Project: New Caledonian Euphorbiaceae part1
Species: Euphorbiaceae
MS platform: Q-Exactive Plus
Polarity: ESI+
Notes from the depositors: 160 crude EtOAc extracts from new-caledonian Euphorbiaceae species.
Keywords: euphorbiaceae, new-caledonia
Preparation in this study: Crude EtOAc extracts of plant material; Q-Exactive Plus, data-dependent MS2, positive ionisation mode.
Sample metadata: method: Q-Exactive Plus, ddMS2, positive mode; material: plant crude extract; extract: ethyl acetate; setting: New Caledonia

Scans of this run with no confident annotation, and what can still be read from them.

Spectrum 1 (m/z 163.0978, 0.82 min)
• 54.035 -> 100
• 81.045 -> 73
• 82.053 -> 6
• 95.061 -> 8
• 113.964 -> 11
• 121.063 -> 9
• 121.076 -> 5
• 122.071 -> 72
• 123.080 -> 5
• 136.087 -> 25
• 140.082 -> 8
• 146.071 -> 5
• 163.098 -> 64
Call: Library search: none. No formula scored well. Fragments with one fitting formula: 136.087 C7H10N3+, 123.080 C8H11O+, 122.071 C6H8N3+, 95.061 C5H7N2+, 81.045 C4H5N2+.

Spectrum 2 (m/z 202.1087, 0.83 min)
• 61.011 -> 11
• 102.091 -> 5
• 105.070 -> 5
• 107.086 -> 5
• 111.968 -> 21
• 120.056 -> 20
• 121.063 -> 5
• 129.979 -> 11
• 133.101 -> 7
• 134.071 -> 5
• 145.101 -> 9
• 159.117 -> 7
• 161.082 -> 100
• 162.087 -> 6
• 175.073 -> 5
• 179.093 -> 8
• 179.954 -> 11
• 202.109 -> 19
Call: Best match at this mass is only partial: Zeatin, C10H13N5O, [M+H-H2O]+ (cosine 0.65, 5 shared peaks). No formula scored well. Fragments with one fitting formula: 161.082 C8H9N4+, 134.071 C7H8N3+, 133.101 C10H13+, 120.056 C6H6N3+, 102.091 C5H12NO+.

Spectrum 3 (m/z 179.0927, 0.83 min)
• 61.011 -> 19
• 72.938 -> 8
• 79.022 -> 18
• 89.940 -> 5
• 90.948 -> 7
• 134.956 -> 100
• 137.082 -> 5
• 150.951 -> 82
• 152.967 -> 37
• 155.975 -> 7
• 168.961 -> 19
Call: Likely inorganic or metal-containing ion. (p = 0.80)

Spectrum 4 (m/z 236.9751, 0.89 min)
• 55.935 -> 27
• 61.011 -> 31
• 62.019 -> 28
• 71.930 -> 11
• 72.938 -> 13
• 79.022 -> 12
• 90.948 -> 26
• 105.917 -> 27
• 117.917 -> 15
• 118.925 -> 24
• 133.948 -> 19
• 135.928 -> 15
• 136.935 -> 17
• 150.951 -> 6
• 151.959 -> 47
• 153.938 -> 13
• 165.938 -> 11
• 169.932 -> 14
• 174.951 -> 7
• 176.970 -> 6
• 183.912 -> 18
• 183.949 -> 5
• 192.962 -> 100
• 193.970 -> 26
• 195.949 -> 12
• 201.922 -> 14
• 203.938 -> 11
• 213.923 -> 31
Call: Likely inorganic or metal-containing ion. (p = 0.80)

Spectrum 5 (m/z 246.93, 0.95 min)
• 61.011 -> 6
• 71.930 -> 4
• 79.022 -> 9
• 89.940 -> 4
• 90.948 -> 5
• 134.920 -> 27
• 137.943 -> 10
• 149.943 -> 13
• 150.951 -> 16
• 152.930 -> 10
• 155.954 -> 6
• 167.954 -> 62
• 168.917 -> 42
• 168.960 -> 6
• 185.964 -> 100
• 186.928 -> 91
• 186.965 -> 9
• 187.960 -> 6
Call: Likely inorganic or metal-containing ion. (p = 0.80)

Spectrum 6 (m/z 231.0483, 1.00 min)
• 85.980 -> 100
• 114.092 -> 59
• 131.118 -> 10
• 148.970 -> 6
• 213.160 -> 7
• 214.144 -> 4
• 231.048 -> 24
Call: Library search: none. No formula scored well.

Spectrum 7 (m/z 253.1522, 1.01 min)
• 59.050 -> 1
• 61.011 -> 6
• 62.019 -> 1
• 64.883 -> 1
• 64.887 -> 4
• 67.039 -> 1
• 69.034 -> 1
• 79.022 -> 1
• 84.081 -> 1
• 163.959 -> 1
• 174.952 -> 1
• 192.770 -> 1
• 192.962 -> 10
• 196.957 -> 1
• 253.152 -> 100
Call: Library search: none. No formula scored well. Fragments with one fitting formula: 69.034 C4H5O+, 59.050 C3H7O+.

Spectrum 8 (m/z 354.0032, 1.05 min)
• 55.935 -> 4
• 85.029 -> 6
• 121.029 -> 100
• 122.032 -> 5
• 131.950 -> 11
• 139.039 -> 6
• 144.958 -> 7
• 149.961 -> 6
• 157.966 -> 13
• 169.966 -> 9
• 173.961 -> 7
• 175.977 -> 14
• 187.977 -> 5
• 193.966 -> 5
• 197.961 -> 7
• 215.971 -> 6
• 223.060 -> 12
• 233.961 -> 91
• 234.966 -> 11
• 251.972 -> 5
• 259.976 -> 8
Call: Likely inorganic or metal-containing ion. (p = 0.80)

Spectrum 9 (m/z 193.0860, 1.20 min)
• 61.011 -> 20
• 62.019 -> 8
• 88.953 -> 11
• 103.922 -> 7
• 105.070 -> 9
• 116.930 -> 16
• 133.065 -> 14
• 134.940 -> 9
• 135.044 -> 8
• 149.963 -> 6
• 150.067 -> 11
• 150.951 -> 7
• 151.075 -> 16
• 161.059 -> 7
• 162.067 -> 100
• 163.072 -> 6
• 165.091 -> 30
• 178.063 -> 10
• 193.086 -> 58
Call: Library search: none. No formula scored well. Fragments with one fitting formula: 105.070 C8H9+.

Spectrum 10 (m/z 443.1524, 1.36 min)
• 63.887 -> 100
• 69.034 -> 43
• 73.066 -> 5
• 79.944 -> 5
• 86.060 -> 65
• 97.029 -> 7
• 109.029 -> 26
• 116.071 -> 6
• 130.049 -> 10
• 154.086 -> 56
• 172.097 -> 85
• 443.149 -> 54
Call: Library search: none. No formula scored well. Fragments with one fitting formula: 172.097 C8H14NO3+, 154.086 C8H12NO2+, 116.071 C5H10NO2+, 109.029 C6H5O2+, 86.060 C4H8NO+, 69.034 C4H5O+.

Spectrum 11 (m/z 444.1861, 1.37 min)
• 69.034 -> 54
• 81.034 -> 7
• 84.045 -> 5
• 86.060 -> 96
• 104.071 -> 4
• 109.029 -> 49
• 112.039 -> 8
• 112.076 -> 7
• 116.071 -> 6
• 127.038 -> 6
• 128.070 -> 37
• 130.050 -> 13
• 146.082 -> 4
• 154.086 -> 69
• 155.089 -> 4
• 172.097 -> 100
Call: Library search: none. No formula scored well. Fragments with one fitting formula: 172.097 C8H14NO3+, 154.086 C8H12NO2+, 130.050 C5H8NO3+, 128.070 C6H10NO2+, 116.071 C5H10NO2+, 112.076 C6H10NO+, 112.039 C5H6NO2+, 109.029 C6H5O2+, 86.060 C4H8NO+, 84.045 C4H6NO+, 81.034 C5H5O+, 69.034 C4H5O+.

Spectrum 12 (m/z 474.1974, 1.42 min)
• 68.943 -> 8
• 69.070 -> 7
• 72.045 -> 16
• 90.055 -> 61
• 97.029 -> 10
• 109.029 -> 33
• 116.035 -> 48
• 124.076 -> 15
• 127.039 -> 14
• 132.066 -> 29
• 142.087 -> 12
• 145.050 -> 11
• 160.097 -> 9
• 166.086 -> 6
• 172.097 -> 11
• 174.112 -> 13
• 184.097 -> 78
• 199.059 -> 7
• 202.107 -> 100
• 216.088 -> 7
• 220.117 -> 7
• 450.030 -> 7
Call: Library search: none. No formula scored well. Fragments with one fitting formula: 174.112 C8H16NO3+, 172.097 C8H14NO3+, 160.097 C7H14NO3+, 145.050 C6H9O4+, 142.087 C7H12NO2+, 132.066 C5H10NO3+, 127.039 C6H7O3+, 124.076 C7H10NO+, 116.035 C4H6NO3+, 109.029 C6H5O2+, 90.055 C3H8NO2+, 72.045 C3H6NO+, 69.070 C5H9+.

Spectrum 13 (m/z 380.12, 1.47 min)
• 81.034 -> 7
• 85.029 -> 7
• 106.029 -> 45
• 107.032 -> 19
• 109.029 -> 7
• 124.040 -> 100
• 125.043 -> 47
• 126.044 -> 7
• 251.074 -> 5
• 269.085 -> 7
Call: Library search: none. No formula scored well. Fragments with one fitting formula: 124.040 C6H6NO2+, 109.029 C6H5O2+, 85.029 C4H5O2+, 81.034 C5H5O+.

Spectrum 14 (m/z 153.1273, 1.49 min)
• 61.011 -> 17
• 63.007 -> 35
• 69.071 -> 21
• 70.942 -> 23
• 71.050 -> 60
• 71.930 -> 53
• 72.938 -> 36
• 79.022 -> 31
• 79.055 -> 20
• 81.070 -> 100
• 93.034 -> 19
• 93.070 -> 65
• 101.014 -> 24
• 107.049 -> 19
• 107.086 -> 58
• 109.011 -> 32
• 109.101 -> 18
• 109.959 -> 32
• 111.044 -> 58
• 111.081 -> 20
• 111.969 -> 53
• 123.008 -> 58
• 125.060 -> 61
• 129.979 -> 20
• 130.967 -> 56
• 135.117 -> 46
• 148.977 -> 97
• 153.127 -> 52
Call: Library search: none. No formula scored well. Fragments with one fitting formula: 135.117 C10H15+, 111.081 C7H11O+, 109.101 C8H13+, 107.086 C8H11+, 93.070 C7H9+, 81.070 C6H9+, 79.055 C6H7+, 69.071 C5H9+.

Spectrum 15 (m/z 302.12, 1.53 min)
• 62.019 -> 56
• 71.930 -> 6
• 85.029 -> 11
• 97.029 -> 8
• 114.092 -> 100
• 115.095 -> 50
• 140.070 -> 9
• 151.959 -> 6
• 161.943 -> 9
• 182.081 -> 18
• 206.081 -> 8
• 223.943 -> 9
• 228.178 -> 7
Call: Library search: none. No formula scored well. Fragments with one fitting formula: 114.092 C6H12NO+, 97.029 C5H5O2+, 85.029 C4H5O2+.
